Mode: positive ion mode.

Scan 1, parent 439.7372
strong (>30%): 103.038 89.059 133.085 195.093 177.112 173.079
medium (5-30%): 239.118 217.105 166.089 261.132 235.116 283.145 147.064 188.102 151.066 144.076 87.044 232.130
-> By mass alone: 103.038 C4H7O3+, 89.059 C4H9O2+, 87.044 C4H7O2+. Possible markers: 89.059 (polyethylene glycol unit). Observed at 3.3 min.

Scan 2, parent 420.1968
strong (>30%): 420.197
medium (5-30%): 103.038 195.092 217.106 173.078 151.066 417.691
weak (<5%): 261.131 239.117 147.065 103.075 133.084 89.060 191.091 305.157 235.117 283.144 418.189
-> Reads as magnesium adduct ion (MgC16H33N4O5Cl+). Observed at 3.3 min.

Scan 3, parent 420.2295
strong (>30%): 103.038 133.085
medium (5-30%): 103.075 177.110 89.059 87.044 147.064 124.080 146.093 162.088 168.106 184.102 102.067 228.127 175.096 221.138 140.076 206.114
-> By mass alone: 103.038 C4H7O3+, 89.059 C4H9O2+, 87.044 C4H7O2+. Possible markers: 89.059 (polyethylene glycol unit). Observed at 3.3 min.

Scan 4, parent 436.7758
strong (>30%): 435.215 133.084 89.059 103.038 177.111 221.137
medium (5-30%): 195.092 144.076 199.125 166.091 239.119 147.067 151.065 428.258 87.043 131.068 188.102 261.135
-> By mass alone: 103.038 C4H7O3+, 89.059 C4H9O2+, 87.043 C4H7O2+. Possible markers: 89.059 (polyethylene glycol unit). Observed at 3.3 min.

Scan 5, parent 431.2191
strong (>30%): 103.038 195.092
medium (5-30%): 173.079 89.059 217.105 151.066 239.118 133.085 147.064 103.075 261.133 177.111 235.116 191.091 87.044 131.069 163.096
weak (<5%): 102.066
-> Candidate ion formulas, none certain: C21H36O7P+ 0.60. If right, neutral C21H35O7P, [M+H]+. Under C21H36O7P+: fragment formulas: 177.111 C8H17O4+, 173.079 C8H13O4+, 163.096 C7H15O4+, 147.064 C6H11O4+, 133.085 C6H13O3+, 131.069 C6H11O3+, 103.075 C5H11O2+, 103.038 C4H7O3+, 89.059 C4H9O2+, 87.044 C4H7O2+. Observed at 3.3 min.

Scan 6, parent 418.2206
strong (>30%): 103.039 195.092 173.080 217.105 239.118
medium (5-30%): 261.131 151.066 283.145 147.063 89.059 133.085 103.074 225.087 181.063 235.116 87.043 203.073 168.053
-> By mass alone: 103.039 C4H7O3+, 89.059 C4H9O2+, 87.043 C4H7O2+. Possible markers: 89.059 (polyethylene glycol unit). Observed at 3.3 min.

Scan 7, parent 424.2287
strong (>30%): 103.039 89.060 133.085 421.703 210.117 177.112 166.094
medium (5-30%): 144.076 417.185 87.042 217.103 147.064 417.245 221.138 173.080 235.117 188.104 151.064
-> Reads as magnesium adduct ion (MgC16H37N4O5Cl+). Observed at 3.3 min.

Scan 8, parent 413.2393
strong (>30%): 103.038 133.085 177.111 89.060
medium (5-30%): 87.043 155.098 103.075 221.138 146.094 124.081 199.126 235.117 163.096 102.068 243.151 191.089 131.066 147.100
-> Best ion formula, uncertain: C18H37O10+. This scan alone may not settle the call. Observed at 3.3 min.
Annotated peaks: 87.043 C4H7O2+; 89.060 C4H9O2+; 103.038 C4H7O3+; 103.075 C5H11O2+; 133.085 C6H13O3+; 147.100 C7H15O3+; 163.096 C7H15O4+; 177.111 C8H17O4+; 191.089 C8H15O5+; 221.138 C10H21O5+; 235.117 C10H19O6+

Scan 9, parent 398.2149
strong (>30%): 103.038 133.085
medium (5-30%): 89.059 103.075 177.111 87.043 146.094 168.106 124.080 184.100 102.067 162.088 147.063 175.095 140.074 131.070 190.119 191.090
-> Reads as magnesium adduct ion (MgC16H37NO6Cl+). Observed at 3.3 min.

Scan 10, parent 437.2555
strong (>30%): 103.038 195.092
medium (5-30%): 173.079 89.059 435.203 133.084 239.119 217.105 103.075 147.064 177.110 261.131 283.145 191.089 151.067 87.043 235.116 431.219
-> By mass alone: 103.038 C4H7O3+, 89.059 C4H9O2+, 87.043 C4H7O2+. Possible markers: 89.059 (polyethylene glycol unit). Observed at 3.3 min.

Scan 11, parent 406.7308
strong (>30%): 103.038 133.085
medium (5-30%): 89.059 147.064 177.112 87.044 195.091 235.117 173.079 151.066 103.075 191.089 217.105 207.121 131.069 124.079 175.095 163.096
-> By mass alone: 103.038 C4H7O3+, 89.059 C4H9O2+, 87.044 C4H7O2+. Possible markers: 89.059 (polyethylene glycol unit). Observed at 3.3 min.

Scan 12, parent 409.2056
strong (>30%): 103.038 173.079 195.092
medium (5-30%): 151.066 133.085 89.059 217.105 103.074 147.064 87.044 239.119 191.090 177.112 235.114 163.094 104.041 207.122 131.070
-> Best ion formula, uncertain: C18H33O10+. Observed at 3.3 min.
Annotated peaks: 87.044 C4H7O2+; 89.059 C4H9O2+; 103.038 C4H7O3+; 103.074 C5H11O2+; 131.070 C6H11O3+; 133.085 C6H13O3+; 147.064 C6H11O4+; 173.079 C8H13O4+; 177.112 C8H17O4+; 191.090 C8H15O5+; 207.122 C9H19O5+; 217.105 C10H17O5+

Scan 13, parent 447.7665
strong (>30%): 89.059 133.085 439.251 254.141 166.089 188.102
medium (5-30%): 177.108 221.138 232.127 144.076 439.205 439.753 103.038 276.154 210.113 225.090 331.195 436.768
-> By mass alone: 103.038 C4H7O3+, 89.059 C4H9O2+. Possible markers: 89.059 (polyethylene glycol unit). Observed at 3.3 min.

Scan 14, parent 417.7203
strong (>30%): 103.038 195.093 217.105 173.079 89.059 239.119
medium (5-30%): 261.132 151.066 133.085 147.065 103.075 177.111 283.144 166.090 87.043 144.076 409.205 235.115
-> By mass alone: 103.075 C5H11O2+, 103.038 C4H7O3+, 89.059 C4H9O2+, 87.043 C4H7O2+. Possible markers: 89.059 (polyethylene glycol unit). Observed at 3.3 min.

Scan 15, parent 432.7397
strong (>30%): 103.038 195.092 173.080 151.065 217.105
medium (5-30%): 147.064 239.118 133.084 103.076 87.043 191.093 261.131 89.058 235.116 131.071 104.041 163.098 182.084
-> By mass alone: 103.038 C4H7O3+, 87.043 C4H7O2+. Observed at 3.3 min.

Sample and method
Organism or sample type: Homo sapiens
Acquired on: maXis impact HD
Extract: 90% ethanol-water
Method: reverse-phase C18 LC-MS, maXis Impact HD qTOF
Material: stool (fecal swab)
Project: American Gut Phase 1 - Metabolomics
Repository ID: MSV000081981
